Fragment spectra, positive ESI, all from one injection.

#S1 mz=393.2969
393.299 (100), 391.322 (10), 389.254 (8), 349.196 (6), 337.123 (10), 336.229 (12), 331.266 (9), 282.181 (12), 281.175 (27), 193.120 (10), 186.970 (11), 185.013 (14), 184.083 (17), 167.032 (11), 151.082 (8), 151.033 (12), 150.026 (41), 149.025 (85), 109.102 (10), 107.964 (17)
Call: Ion formula probably C22H42NaO4+. Some main peaks are unassigned, so the spectrum may be mixed. RT = 9.2 min

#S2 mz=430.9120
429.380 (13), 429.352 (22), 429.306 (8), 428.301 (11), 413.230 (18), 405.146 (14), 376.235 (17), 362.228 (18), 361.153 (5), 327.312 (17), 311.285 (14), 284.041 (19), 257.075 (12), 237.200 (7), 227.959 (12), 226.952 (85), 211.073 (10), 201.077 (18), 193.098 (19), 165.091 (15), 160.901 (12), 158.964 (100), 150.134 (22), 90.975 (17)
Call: Likely inorganic or metal-containing ion. This scan alone may not settle the call. Estimated probability 0.68. RT = 10.0 min

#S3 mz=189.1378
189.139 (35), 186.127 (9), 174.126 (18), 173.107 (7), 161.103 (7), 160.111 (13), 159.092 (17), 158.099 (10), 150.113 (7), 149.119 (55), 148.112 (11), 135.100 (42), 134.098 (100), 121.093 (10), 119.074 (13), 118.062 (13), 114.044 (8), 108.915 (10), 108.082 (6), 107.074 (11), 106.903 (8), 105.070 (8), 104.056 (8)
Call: Ion formula probably C12H17N2+. This scan alone may not settle the call. Estimated probability 0.90. RT = 10.5 min.
Fragment ions: 105.070 C8H9+ loss of C4H8N2; 108.082 C7H10N+ loss of C5H7N; 134.098 C9H12N+ loss of C3H5N; 148.112 C10H14N+ loss of C2H3N; 159.092 C10H11N2+ loss of C2H6; 160.111 C11H14N+ loss of CH3N; 173.107 C11H13N2+ loss of CH4; 189.139 C12H17N2+ (precursor)

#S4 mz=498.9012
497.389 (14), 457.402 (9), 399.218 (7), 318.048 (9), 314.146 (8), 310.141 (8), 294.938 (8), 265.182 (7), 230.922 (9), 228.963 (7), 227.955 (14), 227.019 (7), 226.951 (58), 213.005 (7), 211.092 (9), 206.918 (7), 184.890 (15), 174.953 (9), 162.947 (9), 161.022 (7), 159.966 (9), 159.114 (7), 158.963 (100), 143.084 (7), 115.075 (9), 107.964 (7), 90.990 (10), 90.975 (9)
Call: Likely inorganic or metal-containing ion. This scan alone may not settle the call. Estimated probability 0.68. RT = 9.9 min

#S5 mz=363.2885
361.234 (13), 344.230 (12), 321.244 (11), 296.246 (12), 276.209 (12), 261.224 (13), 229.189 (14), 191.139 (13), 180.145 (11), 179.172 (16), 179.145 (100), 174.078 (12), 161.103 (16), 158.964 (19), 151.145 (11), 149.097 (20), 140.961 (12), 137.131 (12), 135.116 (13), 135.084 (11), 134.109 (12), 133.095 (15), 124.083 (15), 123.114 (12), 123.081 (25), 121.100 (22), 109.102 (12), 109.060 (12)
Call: Ion formula probably C23H39O3+. Estimated probability 0.58. RT = 9.0 min.
Possible structures for C23H38O3 [M+H]+ (probability): CC(CC1C2CCC(C2)C1C)C(=O)OCOC1CC2CCC1(C)C2(C)C, p=0.15; methyl 11-(3,4-dimethyl-5-pentylfuran-2-yl)undec-10-enoate, CCCCCc1oc(C=CCCCCCCCCC(=O)OC)c(C)c1C, p=0.03; none of these, p=0.82
Fragment ions: 109.102 C8H13+; 121.100 C9H13+; 123.081 C8H11O+; 135.116 C10H15+; 137.131 C10H17+; 149.097 C10H13O+; 179.145 C12H19O+; 261.224 C18H29O+; 321.244 C20H33O3+ loss of C3H6

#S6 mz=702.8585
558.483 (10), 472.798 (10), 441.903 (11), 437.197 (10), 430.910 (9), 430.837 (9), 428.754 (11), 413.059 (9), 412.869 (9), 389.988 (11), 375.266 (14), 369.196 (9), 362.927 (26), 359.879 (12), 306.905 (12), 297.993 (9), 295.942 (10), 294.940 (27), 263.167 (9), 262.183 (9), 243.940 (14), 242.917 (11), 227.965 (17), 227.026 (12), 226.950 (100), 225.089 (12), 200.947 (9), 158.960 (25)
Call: Probably not a sample metabolite as such: salt cluster ion, C7H14O21P2Na9+. This scan alone may not settle the call. Estimated probability 0.80. RT = 10.4 min

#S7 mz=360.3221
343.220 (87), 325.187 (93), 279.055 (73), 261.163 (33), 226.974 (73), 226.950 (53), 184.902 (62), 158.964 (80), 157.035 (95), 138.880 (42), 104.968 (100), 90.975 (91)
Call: Ion formula probably C22H43NNaO+. Another ion of the same compound would help confirm this. Some main peaks are unassigned, so the spectrum may be mixed. RT = 9.2 min

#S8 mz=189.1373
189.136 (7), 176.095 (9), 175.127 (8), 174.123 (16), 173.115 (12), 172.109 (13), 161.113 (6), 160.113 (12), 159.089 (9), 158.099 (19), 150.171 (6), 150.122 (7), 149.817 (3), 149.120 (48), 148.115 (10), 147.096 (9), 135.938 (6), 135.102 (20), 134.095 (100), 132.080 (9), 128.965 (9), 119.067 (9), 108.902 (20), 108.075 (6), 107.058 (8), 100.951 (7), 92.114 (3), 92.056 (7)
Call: Composition C12H17N2+; not identified further. This scan alone may not settle the call. Estimated probability 0.92. RT = 9.9 min.
Fragment ions: 132.080 C9H10N+ loss of C3H7N; 134.095 C9H12N+ loss of C3H5N; 160.113 C11H14N+ loss of CH3N

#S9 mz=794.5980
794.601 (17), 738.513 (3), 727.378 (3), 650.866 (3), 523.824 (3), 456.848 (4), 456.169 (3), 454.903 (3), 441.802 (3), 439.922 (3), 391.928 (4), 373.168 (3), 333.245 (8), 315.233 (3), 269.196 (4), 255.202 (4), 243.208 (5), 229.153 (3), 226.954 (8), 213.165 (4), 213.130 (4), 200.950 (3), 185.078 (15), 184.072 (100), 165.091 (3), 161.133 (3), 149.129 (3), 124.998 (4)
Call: Likely formula C46H84NO7P ([M+H]+, ion C46H85NO7P+). Likely class: Glycerophospholipids. Estimated probability 0.84. RT = 9.3 min.
Fragment ions: 184.072 C5H15NO4P+; 243.208 C18H27+; 794.601 C46H85NO7P+ (precursor)

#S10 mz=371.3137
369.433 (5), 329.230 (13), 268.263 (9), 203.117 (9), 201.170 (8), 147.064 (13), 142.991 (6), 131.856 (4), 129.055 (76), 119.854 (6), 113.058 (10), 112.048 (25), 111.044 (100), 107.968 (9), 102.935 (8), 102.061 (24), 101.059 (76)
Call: Ion formula probably C22H43O4+. This scan alone may not settle the call. Estimated probability 0.82. RT = 9.2 min.
Fragment ions: 101.059 C5H9O2+; 111.044 C6H7O2+; 113.058 C6H9O2+; 129.055 C6H9O3+; 147.064 C6H11O4+

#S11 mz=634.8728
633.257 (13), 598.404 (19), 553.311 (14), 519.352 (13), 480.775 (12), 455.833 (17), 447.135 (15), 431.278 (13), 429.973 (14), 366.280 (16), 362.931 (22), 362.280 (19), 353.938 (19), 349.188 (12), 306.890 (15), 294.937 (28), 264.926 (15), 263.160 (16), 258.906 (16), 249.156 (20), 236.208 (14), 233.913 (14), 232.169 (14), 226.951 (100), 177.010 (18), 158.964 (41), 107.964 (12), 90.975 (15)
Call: Likely inorganic or metal-containing ion. This scan alone may not settle the call. Estimated probability 0.78. RT = 9.8 min

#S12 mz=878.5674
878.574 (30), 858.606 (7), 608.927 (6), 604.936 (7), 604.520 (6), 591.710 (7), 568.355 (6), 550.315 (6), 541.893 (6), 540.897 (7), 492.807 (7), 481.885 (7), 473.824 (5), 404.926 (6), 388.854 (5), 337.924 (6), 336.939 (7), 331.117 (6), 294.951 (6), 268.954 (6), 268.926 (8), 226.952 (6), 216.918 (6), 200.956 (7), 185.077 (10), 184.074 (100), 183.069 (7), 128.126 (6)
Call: Probably PC 44:12, C52H80NO8P, as [M+H]+. This scan alone may not settle the call. Estimated probability 0.73. RT = 9.5 min.
Fragment ions: 568.355 C34H51NO4P+; 878.574 C52H81NO8P+ (precursor)

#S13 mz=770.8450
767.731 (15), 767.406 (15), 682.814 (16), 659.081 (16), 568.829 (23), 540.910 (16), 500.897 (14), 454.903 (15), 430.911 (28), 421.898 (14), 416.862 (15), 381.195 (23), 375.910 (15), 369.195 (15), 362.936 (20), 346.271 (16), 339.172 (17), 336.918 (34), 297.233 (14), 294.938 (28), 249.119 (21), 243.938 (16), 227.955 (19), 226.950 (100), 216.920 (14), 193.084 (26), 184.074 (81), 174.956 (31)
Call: Probably not a sample metabolite as such: salt cluster ion, C11H7O18F6Na10+. This scan alone may not settle the call. Estimated probability 0.76. RT = 9.9 min

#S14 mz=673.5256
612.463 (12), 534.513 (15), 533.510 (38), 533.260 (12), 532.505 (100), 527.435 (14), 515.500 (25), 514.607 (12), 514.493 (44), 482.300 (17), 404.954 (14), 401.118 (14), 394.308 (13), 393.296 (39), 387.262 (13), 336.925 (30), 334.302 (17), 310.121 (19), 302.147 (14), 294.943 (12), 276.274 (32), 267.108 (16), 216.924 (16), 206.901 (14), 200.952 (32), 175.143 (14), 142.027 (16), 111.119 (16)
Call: Tentatively the lipid PE-Cer 35:2;O2 (C37H73N2O6P, [M+H]+). RT = 9.4 min

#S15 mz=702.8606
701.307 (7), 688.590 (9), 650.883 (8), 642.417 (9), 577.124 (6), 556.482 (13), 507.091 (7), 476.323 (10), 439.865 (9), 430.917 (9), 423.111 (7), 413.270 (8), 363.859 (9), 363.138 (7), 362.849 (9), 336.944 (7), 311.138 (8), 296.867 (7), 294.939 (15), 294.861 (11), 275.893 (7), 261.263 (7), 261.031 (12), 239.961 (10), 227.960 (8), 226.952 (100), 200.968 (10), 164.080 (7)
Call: Probably not a sample metabolite as such: salt cluster ion, C7H14O21P2Na9+. This scan alone may not settle the call. Estimated probability 0.80. RT = 9.8 min

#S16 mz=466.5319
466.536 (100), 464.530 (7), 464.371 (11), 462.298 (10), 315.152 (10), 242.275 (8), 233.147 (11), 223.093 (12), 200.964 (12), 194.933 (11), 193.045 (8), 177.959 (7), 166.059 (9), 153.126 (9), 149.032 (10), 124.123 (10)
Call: Ion formula probably C32H68N+. This scan alone may not settle the call. RT = 9.5 min

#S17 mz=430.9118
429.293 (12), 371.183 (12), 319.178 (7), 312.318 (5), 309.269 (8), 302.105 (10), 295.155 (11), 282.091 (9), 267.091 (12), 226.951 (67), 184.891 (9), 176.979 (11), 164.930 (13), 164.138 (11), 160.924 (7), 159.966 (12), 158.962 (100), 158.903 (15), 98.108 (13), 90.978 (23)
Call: Likely inorganic or metal-containing ion. This scan alone may not settle the call. Estimated probability 0.53. RT = 10.5 min

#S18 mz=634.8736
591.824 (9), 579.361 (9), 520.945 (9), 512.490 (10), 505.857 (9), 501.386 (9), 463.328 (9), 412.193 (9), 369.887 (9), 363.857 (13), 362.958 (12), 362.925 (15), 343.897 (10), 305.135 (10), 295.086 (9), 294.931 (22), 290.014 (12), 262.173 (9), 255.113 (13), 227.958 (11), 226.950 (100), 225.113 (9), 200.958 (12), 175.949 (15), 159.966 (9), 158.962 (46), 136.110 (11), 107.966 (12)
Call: Likely inorganic or metal-containing ion. This scan alone may not settle the call. Estimated probability 0.76. RT = 10.3 min

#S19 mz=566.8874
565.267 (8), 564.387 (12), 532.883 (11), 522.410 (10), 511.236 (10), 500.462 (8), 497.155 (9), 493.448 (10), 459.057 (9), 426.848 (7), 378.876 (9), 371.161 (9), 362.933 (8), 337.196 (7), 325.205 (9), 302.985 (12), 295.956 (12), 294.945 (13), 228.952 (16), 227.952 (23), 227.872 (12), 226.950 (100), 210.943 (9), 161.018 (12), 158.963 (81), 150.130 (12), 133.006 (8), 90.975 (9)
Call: Likely inorganic or metal-containing ion. This scan alone may not settle the call. Estimated probability 0.70. RT = 10.4 min

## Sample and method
Organism or sample type: Acropora yongei
Acquired on: maXis
Material: coral tissue extract
Method: C18 UPLC, positive ESI, maXis Q-TOF
Extract: 70% methanol
Project: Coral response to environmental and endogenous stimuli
